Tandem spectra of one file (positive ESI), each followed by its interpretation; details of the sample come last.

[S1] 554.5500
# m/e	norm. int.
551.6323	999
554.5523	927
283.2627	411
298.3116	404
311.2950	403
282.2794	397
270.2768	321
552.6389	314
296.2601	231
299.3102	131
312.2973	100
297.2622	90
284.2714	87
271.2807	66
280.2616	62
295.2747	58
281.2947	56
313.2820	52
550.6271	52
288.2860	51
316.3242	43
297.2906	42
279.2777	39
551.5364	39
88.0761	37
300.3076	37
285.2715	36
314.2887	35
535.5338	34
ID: Composition C35H72NO3+; not identified further. Elutes at 10.2 min.

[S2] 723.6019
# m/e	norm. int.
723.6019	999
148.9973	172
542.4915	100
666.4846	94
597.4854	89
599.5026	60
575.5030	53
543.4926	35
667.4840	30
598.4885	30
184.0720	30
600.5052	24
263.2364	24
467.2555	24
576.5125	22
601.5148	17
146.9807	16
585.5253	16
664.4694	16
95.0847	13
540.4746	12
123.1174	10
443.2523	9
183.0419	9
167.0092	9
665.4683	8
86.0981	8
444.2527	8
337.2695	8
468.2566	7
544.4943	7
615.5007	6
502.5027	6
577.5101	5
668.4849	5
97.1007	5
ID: Tentative composition C44H80N2NaO4+. This ion alone may not settle the call. Confidence 0.69. Elutes at 9.6 min.
Annotated peaks: 723.6019 C44H80N2NaO4+ precursor; 576.5125 C38H67NNaO+; 337.2695 C19H38NaO3+; 263.2364 C18H31O+; 184.0720 C10H11NNaO+; 183.0419 C10H8NaO2+; 146.9807 C4N2NaO3+; 123.1174 C9H15+; 95.0847 C7H11+

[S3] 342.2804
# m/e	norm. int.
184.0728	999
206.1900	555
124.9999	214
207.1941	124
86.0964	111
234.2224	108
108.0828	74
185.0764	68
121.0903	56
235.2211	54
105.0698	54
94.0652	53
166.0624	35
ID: Low-mass fragments fit 105.0698 C8H9+, 94.0652 C6H8N+, 86.0964 C5H12N+. Formula: undetermined. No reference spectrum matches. Elutes at 8.8 min.

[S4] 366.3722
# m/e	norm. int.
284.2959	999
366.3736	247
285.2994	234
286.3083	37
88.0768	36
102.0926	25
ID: Likely N-cyclohexyloctadecanamide, CCCCCCCCCCCCCCCCCC(=O)NC1CCCCC1 or a close isomer (C24H47NO, [M+H]+). Likely class: Fatty Acyls. Confidence 0.78. Elutes at 10.2 min.
Possible structures for C24H47NO [M+H]+ (probability): 0.78 N-cyclohexyloctadecanamide, CCCCCCCCCCCCCCCCCC(=O)NC1CCCCC1; 0.22 not listed
Annotated peaks: 366.3736 C24H48NO+ precursor; 284.2959 C18H38NO+ (loss of C6H10)

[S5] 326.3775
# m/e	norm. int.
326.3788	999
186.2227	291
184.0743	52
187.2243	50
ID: Likely Didecyl-dimethylammonium, CCCCCCCCCC[N+](C)(C)CCCCCCCCCC or a close isomer (C22H48N, [M]+). Likely class: Organonitrogen compounds. Confidence 0.71. Elutes at 7.9 min.
Possible structures for C22H48N [M]+ (probability): 0.71 Didecyl-dimethylammonium, CCCCCCCCCC[N+](C)(C)CCCCCCCCCC; 0.03 dimethyl-bis(8-methylnonyl)azanium, CC(C)CCCCCCC[N+](C)(C)CCCCCCCC(C)C; 0.26 not listed
Annotated peaks: 326.3788 C22H48N+ precursor; 186.2227 C12H28N+

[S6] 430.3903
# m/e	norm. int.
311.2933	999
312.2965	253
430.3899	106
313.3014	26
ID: Tentatively bis(2-hydroxyethyl)-methyl-(2-octadecanoyloxyethyl)azanium, CCCCCCCCCCCCCCCCCC(=O)OCC[N+](C)(CCO)CCO or a related isomer (C25H52NO4, [M]+). Confidence 0.62. Elutes at 8.0 min.
Possible structures (probability): 0.62 bis(2-hydroxyethyl)-methyl-(2-octadecanoyloxyethyl)azanium, CCCCCCCCCCCCCCCCCC(=O)OCC[N+](C)(CCO)CCO as [M]+; 0.04 2-(2-prop-2-enoxyethoxy)ethyl octadecanoate, C=CCOCCOCCOC(=O)CCCCCCCCCCCCCCCCC as [M+NH4]+; 0.03 2-[2-[2-(methylamino)ethoxy]ethoxy]ethyl octadecanoate, CCCCCCCCCCCCCCCCCC(=O)OCCOCCOCCNC as [M+H]+; 0.31 not listed
Annotated peaks: 430.3899 C25H52NO4+ precursor; 311.2933 C20H39O2+

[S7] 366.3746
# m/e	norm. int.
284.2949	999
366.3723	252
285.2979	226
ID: Ion C24H48NO+, likely [M+H]+ of C24H47NO; structure open. Confidence 0.91. Elutes at 10.1 min.
Possible structures for C24H47NO [M+H]+ (probability): 0.29 N-cyclohexyloctadecanamide, CCCCCCCCCCCCCCCCCC(=O)NC1CCCCC1; 0.71 not listed
Annotated peaks: 366.3723 C24H48NO+ precursor; 284.2949 C18H38NO+ (loss of C6H10)

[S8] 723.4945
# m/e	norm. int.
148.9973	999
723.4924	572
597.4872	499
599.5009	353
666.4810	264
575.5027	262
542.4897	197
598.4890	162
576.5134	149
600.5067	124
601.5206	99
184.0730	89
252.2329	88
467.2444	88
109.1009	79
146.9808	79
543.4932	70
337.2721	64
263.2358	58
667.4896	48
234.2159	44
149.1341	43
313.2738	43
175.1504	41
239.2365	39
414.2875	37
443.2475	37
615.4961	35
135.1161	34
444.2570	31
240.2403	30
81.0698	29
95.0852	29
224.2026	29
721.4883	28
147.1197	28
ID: Tentatively CCCCCC=CCC=CCCCCCCCC(=O)OCC(COP(=O)(O)OCC)OC(=O)CCCCCCCCCCCCCCC or a related isomer (C39H73O8P, [M+Na]+). Likely class: Glycerophospholipids. Confidence 0.52. Elutes at 10.1 min.
Possible structures for C39H73O8P [M+Na]+ (probability): 0.30 1-palmitoyl-2-linoleoyl-glycero-3-phosphoethanol, CCCCCC=CCC=CCCCCCCCC(=O)OC(COC(=O)CCCCCCCCCCCCCCC)COP(=O)(O)OCC; 0.20 CCCCCC=CCC=CCCCCCCCC(=O)OCC(COP(=O)(O)OCC)OC(=O)CCCCCCCCCCCCCCC; 0.04 CCCCCC=CCC=CCCCCCCCC(=O)OC(COC(=O)C(C)CCCCCCCCCCCCC)COP(=O)(O)OCC; 0.46 not listed
Annotated peaks: 599.5009 C37H68NaO4+; 576.5134 C37H68O4+•; 313.2738 C19H37O3+; 148.9973 C2H7NaO4P+; 146.9808 C2H5NaO4P+; 109.1009 C8H13+

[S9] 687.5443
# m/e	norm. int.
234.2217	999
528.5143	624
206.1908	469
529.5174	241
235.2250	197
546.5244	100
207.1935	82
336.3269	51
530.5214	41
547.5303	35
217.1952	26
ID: Likely the lipid PE-Cer 36:2;O2 (C38H75N2O6P, [M+H]+). Confidence 0.83. Elutes at 9.6 min.
Annotated peaks: 546.5244 C36H68NO2+; 528.5143 C36H66NO+; 336.3269 C22H42NO+; 234.2217 C16H28N+; 206.1908 C14H24N+

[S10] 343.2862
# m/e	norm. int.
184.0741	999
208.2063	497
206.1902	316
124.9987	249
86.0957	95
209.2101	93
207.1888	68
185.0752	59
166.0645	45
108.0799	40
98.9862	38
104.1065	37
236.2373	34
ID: Low-mass fragments fit 86.0957 C5H12N+. Formula candidates: C21H35N4+ 0.24. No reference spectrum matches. Elutes at 9.5 min.

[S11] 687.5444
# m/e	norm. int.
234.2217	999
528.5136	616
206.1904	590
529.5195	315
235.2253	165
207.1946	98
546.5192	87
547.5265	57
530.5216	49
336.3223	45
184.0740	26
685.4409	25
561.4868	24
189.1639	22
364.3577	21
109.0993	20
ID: Likely the lipid PE-Cer 36:2;O2 (C38H75N2O6P, [M+H]+). Confidence 0.83. Elutes at 9.9 min.
Annotated peaks: 528.5136 C36H66NO+; 234.2217 C16H28N+; 206.1904 C14H24N+

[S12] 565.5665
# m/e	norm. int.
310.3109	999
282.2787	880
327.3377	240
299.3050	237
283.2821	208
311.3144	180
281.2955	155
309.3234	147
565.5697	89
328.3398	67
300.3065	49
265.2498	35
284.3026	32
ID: Likely N-[2-(hexadecanoylamino)ethyl]octadecanamide, CCCCCCCCCCCCCCCCCC(=O)NCCNC(=O)CCCCCCCCCCCCCCC or a close isomer (C36H72N2O2, [M+H]+). Likely class: Fatty Acyls. Confidence 0.73. Elutes at 9.0 min.
Possible structures for C36H72N2O2 [M+H]+ (probability): 0.73 N-[2-(hexadecanoylamino)ethyl]octadecanamide, CCCCCCCCCCCCCCCCCC(=O)NCCNC(=O)CCCCCCCCCCCCCCC; 0.27 not listed
Annotated peaks: 565.5697 C36H73N2O2+ precursor; 327.3377 C20H43N2O+; 310.3109 C20H40NO+; 299.3050 C18H39N2O+; 282.2787 C18H36NO+; 281.2955 C18H37N2+

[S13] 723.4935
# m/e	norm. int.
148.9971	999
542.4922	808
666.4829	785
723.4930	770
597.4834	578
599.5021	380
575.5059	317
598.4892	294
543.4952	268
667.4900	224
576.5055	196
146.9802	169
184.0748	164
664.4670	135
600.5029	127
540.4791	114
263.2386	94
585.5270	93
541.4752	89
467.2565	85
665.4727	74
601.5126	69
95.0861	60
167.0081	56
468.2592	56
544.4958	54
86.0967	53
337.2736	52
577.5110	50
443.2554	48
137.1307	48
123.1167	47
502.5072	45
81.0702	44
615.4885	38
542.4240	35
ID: Ion C39H73NaO8P+, likely [M+Na]+ of C39H73O8P; structure open. Confidence 0.96. Elutes at 9.5 min.
Possible structures for C39H73O8P [M+Na]+ (probability): 0.18 1-palmitoyl-2-linoleoyl-glycero-3-phosphoethanol, CCCCCC=CCC=CCCCCCCCC(=O)OC(COC(=O)CCCCCCCCCCCCCCC)COP(=O)(O)OCC; 0.10 CCCC=CCC=CCCCCCCCC(=O)OC(COC(=O)CCCCCCCCCCCCCCCCC)COP(=O)(O)OCC; 0.07 CCCCCC=CCC=CCCCCCCCC(=O)OC(COC(=O)C(C)CCCCCCCCCCCCC)COP(=O)(O)OCC; 0.05 CCCCC=CCC=CCCCCCCCC(=O)OC(COC(=O)CCCCCCCCCCCCCCCC)COP(=O)(O)OCC; 0.60 not listed
Annotated peaks: 723.4930 C39H73NaO8P+ precursor; 601.5126 C37H70NaO4+; 599.5021 C37H68NaO4+; 598.4892 C37H67NaO4+•; 575.5059 C37H67O4+; 337.2736 C21H37O3+; 263.2386 C18H31O+; 167.0081 C2H9NaO5P+; 148.9971 C2H7NaO4P+; 123.1167 C9H15+; 95.0861 C7H11+; 81.0702 C6H9+

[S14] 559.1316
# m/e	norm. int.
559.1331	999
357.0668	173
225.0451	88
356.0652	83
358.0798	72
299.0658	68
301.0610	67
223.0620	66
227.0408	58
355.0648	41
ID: Likely siloxane background ion. This scan alone may not settle the call. Confidence 0.93. Elutes at 8.9 min.

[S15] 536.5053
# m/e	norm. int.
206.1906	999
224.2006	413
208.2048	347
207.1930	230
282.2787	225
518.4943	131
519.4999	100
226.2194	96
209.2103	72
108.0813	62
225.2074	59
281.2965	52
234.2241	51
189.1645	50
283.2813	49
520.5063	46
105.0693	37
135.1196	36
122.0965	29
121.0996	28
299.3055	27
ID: Tentatively the lipid Cer 34:2;O2 (C34H65NO3, [M+H]+). Confidence 0.68. Elutes at 10.1 min.
Annotated peaks: 518.4943 C34H64NO2+ (loss of H2O); 282.2787 C18H36NO+; 224.2006 C14H26NO+; 208.2048 C14H26N+; 206.1906 C14H24N+; 189.1645 C14H21+; 108.0813 C7H10N+

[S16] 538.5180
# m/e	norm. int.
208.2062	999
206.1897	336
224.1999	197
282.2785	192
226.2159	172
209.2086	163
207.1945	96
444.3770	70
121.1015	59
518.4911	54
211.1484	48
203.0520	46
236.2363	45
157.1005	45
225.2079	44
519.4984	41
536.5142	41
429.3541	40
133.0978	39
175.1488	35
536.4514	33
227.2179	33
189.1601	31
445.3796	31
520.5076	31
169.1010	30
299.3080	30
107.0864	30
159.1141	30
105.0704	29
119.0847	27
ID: Tentatively the lipid Cer 34:1;O2 (C34H67NO3, [M+H]+). Confidence 0.57. Elutes at 10.3 min.
Annotated peaks: 282.2785 C18H36NO+; 236.2363 C16H30N+; 226.2159 C14H28NO+; 224.1999 C14H26NO+; 208.2062 C14H26N+; 206.1897 C14H24N+; 157.1005 C12H13+; 121.1015 C9H13+

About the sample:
Acquired on: maXis
Run type: blank
Method: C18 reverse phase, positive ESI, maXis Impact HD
Dataset: GFOP - Food - Italy - Italy plate2
